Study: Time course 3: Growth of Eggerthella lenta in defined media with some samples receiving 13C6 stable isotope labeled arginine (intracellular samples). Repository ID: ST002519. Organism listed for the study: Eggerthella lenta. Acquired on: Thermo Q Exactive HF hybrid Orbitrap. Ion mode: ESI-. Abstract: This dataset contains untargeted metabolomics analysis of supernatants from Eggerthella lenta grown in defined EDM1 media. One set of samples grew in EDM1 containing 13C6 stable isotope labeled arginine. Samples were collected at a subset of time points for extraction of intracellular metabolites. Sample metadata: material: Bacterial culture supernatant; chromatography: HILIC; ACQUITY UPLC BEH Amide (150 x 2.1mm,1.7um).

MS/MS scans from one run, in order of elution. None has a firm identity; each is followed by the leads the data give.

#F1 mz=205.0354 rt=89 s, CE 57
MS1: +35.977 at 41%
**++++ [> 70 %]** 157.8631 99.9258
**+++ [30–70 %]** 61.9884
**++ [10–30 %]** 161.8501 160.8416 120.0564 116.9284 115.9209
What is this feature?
Likely inorganic or metal-containing ion.

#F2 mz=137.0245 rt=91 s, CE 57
**++++ [> 70 %]** 93.0346 [C6H5O- (loss of CO2)]
**++ [10–30 %]** 137.0245 [C7H5O3- (precursor)] 123.0329 93.0448
**+ [≤ 10 %]** 108.8999 104.9036 92.9201 89.9074 65.0396
Annotation?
Ion formula C7H5O3-; adduct and structure open. A better scan would help confirm this. The spectrum may be mixed.

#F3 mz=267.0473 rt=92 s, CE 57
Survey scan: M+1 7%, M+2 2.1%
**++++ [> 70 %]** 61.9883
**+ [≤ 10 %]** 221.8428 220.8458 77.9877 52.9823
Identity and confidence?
Ion formula probably C7H11N2O9-.
